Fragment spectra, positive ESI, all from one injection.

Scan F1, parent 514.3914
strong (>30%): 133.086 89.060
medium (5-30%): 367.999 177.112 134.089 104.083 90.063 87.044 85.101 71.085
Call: Low-mass fragments fit 89.060 C4H9O2+, 87.044 C4H7O2+, 85.101 C6H13+, 71.085 C5H11+. Possible markers: 89.060 (polyethylene glycol unit). Formula: undetermined. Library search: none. RT = 4.5 min Energy setting: 35.

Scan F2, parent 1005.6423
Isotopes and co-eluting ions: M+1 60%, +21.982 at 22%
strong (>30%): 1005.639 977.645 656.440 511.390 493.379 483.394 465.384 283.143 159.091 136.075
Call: Precursor loses CO to 977.645. Low-mass fragments fit 159.091 C10H11N2+, 136.075 C8H10NO+. Possible markers: 159.091 (tryptophan immonium), 136.075 (tyrosine immonium). Formula: undetermined. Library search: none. RT = 4.5 min Energy setting: 35.

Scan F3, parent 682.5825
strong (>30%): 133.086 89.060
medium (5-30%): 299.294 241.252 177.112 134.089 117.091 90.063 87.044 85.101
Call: C37H80NO9+; most likely C37H76O9 as [M+NH4]+. No structure assigned. Estimated probability 0.89. The spectrum may be mixed. RT = 4.5 min Energy setting: 35.
Structure candidates for C37H76O9 [M+NH4]+, most likely first: 0.06 CCCCCCCCCCCCCCCCCCOCC(C)OCC(C)OCC(C)OCCOCCOCCOCCOCCO (in silico) | 0.04 CCCCCCCCCCCCCCCOCCOCCOCCOCCOCCOCCOCCOCCOCCCCCC | 0.04 CCCCCCCCCCCCCCCCCCCCCOCCOCCOCCOCCOCCOCCOCCOCCO (in silico) | 0.03 CCCCCCCCCCCCCCCCCCCOCC(C)OCC(C)OCCOCCOCCOCCOCCOCCO (in silico) | 0.83 not listed
Annotated peaks: 299.294: C19H39O2+ | 241.252: C16H33O+ | 117.091: C6H13O2+ | 87.044: C4H7O2+ | 85.101: C6H13+

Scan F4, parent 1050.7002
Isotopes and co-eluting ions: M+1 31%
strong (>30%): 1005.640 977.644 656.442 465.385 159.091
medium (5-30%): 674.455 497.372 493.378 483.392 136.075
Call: Precursor loses C2H7N to 1005.640. Low-mass fragments fit 159.091 C10H11N2+, 136.075 C8H10NO+. Possible markers: 159.091 (tryptophan immonium), 136.075 (tyrosine immonium). Formula: undetermined. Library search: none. RT = 4.5 min Energy setting: 35.

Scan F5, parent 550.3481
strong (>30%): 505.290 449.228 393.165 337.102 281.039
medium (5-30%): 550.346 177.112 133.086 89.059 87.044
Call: Precursor loses C2H7N to 505.290. Tentative formulas, best first: C29H48N3O7+ 0.51. The first would be C29H47N3O7 as [M+H]+. Under C29H48N3O7+: main product ions: 505.290 C27H41N2O7+, 449.228 C23H33N2O7+, 393.165 C19H25N2O7+, 337.102 C15H17N2O7+, 87.044 C4H7O2+. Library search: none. The spectrum may be mixed. RT = 4.5 min Energy setting: 35.

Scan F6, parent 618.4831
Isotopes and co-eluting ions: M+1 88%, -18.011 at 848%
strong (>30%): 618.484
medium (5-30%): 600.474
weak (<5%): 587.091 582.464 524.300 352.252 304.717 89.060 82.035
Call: Low-mass fragments fit 89.060 C4H9O2+. Possible markers: 89.060 (polyethylene glycol unit). Formula: undetermined. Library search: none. RT = 4.5 min Energy setting: 35.

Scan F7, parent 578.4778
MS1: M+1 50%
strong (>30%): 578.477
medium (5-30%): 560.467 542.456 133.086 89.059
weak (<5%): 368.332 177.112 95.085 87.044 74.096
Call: Ion formula probably C35H64NO5+. Estimated probability 0.61. RT = 4.5 min Energy setting: 35.
Structure candidates for C35H63NO5 [M+H]+, most likely first: 0.06 35-Amino-30,31,32,33,34-bacteriohopanepentol, CC(C(O)C(O)C(O)C(O)C(O)CN)C1CCC2(C)C1CCC1(C)C2CCC2C3(C)CCCC(C)(C)C3CCC21C | 0.05 CC1(C)CCCC2(C)C1CCC1(C)C2CCC2C3(C)CCC(C(CO)CC(O)C(O)C(O)C(O)CN)C3CCC21C | 0.89 not listed
Annotated peaks: 578.477: C35H64NO5+ precursor | 560.467: C35H62NO4+ loss of H2O | 542.456: C35H60NO3+ loss of 2 H2O | 95.085: C7H11+ | 87.044: C4H7O2+ | 74.096: C4H12N+

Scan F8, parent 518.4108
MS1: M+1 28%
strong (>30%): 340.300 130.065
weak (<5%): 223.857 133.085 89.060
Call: Low-mass fragments fit 130.065 C9H8N+. Possible markers: 130.065 (indole methylene). Tentative formulas, best first: C34H52N3O+ 0.14. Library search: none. RT = 4.5 min Energy setting: 35.

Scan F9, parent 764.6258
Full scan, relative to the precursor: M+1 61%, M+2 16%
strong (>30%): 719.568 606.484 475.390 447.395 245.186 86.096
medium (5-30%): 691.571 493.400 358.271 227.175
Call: Precursor loses C2H7N to 719.568. Low-mass fragments fit 86.096 C5H12N+. Possible markers: 86.096 (leucine or isoleucine immonium). Formula: undetermined. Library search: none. RT = 4.5 min Energy setting: 35.

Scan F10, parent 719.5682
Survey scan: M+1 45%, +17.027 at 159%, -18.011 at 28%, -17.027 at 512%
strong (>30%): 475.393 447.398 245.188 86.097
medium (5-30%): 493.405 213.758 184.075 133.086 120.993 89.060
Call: Ion formula probably C39H80N2O7P+. This scan alone may not settle the call. RT = 4.5 min Energy setting: 35.

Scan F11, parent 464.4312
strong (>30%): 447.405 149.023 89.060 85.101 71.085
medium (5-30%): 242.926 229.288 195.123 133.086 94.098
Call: Ion formula C26H58NO5+; adduct and structure open. This scan alone may not settle the call. Estimated probability 0.97. The spectrum may be mixed. RT = 4.5 min Energy setting: 35.
Annotated peaks: 447.405: C26H55O5+ loss of NH3 | 195.123: C8H19O5+ | 85.101: C6H13+ | 71.085: C5H11+

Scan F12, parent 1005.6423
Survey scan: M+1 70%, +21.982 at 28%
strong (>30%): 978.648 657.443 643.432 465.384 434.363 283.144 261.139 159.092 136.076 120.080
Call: Low-mass fragments fit 159.092 C10H11N2+, 136.076 C8H10NO+, 120.080 C8H10N+. Possible markers: 159.092 (tryptophan immonium), 136.076 (tyrosine immonium), 120.080 (phenylalanine immonium). Formula: undetermined. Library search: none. RT = 4.5 min Energy setting: 35.

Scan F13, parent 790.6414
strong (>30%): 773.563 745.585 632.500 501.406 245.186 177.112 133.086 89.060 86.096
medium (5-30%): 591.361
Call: Precursor loses C2H7N to 745.585. Low-mass fragments fit 89.060 C4H9O2+, 86.096 C5H12N+. Possible markers: 89.060 (polyethylene glycol unit), 86.096 (leucine or isoleucine immonium). Formula: undetermined. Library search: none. RT = 4.5 min Energy setting: 35.

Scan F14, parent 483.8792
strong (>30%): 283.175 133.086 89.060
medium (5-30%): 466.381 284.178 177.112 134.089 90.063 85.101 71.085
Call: Low-mass fragments fit 89.060 C4H9O2+, 85.101 C6H13+, 71.085 C5H11+. Possible markers: 89.060 (polyethylene glycol unit). Formula: undetermined. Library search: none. The spectrum may be mixed. RT = 4.5 min Energy setting: 35.

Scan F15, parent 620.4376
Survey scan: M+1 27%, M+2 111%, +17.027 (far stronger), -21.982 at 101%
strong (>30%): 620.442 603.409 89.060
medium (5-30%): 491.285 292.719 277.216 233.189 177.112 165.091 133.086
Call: Precursor loses NH3 to 603.409. Low-mass fragments fit 89.060 C4H9O2+. Possible markers: 89.060 (polyethylene glycol unit). Formula: undetermined. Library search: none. RT = 4.6 min Energy setting: 35.

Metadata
Sample origin: Homo sapiens
Instrument: Obitrap ID-X Tribrid
Study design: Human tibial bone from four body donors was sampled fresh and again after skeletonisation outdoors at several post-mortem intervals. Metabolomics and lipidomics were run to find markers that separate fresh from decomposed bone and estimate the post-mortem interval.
Material: tibial bone
Clinical group: deceased body donor
Method: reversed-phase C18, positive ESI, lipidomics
Decomposition stage: Skeletonised
Time: 834 days post-mortem
Title: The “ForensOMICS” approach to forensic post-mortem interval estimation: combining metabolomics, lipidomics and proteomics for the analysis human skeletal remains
